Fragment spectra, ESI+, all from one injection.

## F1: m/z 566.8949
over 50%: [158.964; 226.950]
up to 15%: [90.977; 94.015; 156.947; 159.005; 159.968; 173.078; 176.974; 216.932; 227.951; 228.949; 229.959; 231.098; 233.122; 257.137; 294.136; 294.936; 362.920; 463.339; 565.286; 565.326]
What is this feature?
Reads as inorganic or metal-containing ion. It comes off at 48.5 min.

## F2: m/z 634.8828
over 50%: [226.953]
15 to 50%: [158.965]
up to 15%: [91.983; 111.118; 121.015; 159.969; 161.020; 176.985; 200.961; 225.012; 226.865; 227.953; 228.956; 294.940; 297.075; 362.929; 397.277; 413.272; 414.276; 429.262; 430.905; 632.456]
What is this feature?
Reads as inorganic or metal-containing ion. It comes off at 48.5 min.

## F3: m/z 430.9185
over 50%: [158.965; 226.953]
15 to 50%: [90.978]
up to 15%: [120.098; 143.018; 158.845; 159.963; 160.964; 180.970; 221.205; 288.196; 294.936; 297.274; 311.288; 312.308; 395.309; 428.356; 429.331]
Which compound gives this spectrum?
Reads as inorganic or metal-containing ion. It comes off at 48.5 min.

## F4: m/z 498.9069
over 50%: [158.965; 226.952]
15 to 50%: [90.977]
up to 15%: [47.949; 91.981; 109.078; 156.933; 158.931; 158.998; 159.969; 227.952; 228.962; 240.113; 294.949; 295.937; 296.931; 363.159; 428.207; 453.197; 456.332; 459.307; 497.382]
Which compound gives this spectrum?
Reads as inorganic or metal-containing ion. It comes off at 48.6 min.

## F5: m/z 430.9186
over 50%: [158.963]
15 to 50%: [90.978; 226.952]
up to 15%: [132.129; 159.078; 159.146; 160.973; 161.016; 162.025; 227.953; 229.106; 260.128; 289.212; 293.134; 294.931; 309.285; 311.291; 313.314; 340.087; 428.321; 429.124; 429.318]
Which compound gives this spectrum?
Reads as inorganic or metal-containing ion. It comes off at 48.5 min.

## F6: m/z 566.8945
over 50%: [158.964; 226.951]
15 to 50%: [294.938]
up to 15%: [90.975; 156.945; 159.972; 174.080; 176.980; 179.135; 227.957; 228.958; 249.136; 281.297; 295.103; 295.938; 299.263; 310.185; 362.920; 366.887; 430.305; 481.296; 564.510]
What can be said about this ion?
Reads as inorganic or metal-containing ion. It comes off at 48.6 min.

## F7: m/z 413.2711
over 50%: [189.016 [C8H6NaO4+]; 301.139 [C16H22NaO4+]]
15 to 50%: [171.003; 190.018; 413.268 [precursor]]
up to 15%: [87.981; 155.015; 172.006; 173.129; 177.091 [C11H13O2+]; 191.015; 199.151; 207.021; 286.267; 292.198; 301.055; 302.148; 345.244 [C22H33O3+ loss of C2H5NaO]; 349.184; 364.247; 375.176; 411.309]
Which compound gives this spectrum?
[M+Na]+ of C24H38O4; a weak lead is Dioctyl Phthalate, CCCCCCCCOC(=O)c1ccccc1C(=O)OCCCCCCCC or something close to it. Likely class: Benzene and substituted derivatives. It comes off at 48.5 min.
Chance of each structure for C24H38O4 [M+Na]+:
- Dioctyl Phthalate, CCCCCCCCOC(=O)c1ccccc1C(=O)OCCCCCCCC 0.38
- Diisooctyl phthalate, CC(C)CCCCCOC(=O)c1ccccc1C(=O)OCCCCCC(C)C 0.20
- something else 0.42

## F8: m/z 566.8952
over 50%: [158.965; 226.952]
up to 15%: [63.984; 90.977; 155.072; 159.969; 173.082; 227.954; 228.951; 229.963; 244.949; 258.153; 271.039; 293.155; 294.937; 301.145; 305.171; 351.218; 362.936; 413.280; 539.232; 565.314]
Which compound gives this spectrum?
Reads as inorganic or metal-containing ion. It comes off at 48.5 min.

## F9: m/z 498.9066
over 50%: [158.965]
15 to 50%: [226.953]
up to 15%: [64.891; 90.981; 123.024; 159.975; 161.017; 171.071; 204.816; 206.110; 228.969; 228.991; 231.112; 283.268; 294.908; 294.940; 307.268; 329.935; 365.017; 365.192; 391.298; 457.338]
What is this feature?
Reads as inorganic or metal-containing ion. It comes off at 48.6 min.

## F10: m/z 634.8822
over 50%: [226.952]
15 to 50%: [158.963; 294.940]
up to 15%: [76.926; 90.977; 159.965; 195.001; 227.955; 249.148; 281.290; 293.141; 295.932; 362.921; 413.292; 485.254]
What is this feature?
Reads as inorganic or metal-containing ion. It comes off at 48.5 min.

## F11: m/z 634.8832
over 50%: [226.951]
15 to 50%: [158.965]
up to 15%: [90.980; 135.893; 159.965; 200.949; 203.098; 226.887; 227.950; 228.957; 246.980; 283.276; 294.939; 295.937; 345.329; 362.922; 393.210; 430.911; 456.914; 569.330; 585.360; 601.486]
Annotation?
Reads as inorganic or metal-containing ion. It comes off at 48.6 min.

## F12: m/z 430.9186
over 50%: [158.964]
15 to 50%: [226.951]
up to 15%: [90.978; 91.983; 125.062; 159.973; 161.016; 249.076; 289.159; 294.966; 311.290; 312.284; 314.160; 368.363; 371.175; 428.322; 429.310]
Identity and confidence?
Reads as inorganic or metal-containing ion. It comes off at 48.5 min.

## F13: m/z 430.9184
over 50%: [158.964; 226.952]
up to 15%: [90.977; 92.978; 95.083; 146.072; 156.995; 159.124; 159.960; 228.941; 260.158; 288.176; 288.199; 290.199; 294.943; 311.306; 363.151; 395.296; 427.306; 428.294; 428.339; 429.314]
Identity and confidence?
Reads as inorganic or metal-containing ion. It comes off at 48.6 min.

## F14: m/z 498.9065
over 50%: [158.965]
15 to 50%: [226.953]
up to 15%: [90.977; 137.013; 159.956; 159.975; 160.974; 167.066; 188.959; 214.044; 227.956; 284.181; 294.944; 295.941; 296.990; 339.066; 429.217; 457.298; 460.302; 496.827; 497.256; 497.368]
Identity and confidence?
Reads as inorganic or metal-containing ion. It comes off at 48.5 min.

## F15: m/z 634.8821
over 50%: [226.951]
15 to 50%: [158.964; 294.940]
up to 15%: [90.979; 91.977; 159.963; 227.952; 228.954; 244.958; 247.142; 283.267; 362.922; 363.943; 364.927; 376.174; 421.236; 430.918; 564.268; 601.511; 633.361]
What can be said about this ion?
Reads as inorganic or metal-containing ion. It comes off at 48.6 min.

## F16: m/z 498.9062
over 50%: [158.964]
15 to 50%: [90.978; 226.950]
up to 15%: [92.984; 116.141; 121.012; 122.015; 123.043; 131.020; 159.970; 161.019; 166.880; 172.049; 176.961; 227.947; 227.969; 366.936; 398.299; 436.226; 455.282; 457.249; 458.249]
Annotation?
Reads as inorganic or metal-containing ion. It comes off at 48.6 min.

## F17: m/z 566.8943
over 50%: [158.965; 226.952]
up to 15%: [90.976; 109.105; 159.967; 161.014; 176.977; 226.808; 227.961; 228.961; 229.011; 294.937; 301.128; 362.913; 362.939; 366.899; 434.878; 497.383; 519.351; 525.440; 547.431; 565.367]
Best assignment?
Reads as inorganic or metal-containing ion. It comes off at 48.5 min.

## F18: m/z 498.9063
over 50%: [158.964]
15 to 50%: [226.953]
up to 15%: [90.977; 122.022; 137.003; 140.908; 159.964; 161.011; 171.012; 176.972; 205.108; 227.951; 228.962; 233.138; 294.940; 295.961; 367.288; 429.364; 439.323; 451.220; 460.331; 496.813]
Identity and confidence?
Reads as inorganic or metal-containing ion. It comes off at 48.6 min.

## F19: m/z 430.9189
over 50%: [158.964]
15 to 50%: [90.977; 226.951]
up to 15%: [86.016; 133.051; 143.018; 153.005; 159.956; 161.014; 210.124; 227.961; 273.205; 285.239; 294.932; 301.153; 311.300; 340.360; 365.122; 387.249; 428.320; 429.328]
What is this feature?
Reads as inorganic or metal-containing ion. It comes off at 48.5 min.

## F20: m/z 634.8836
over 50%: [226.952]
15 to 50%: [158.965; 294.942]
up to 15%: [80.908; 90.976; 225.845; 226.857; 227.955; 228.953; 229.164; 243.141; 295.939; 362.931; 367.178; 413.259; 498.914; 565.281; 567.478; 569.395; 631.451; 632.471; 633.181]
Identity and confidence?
Reads as inorganic or metal-containing ion. It comes off at 48.5 min.

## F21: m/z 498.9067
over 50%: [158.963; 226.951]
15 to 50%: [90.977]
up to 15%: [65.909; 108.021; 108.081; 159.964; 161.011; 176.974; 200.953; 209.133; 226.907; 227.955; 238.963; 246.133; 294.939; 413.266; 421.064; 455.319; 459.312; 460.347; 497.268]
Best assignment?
Reads as inorganic or metal-containing ion. It comes off at 48.5 min.

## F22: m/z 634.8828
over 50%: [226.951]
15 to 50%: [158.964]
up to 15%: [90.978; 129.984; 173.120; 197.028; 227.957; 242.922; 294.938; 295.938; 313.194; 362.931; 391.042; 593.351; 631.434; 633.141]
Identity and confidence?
Reads as inorganic or metal-containing ion. It comes off at 48.6 min.

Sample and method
Sample origin: Pseudomonas aeruginosa
Mass spectrometer: maXis
Study design: Pseudomonas aeruginosa PAO1 and a phzF2 transposon mutant were profiled by LC-MS/MS to see how the insertion changes specialized metabolite production. Mutant cultures were also supplemented with individual compounds (e.g. phenazines, quorum sensing signals) to test rescue, and the design relates to interkingdom interactions.
Preparation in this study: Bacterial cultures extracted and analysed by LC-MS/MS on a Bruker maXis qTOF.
Strain: PAO1 phzF2 transposon mutant
Genotype: phzF2 transposon insertion mutant
Project: Paeruginosa PAO1 - PhzF2 metabolomics
MassIVE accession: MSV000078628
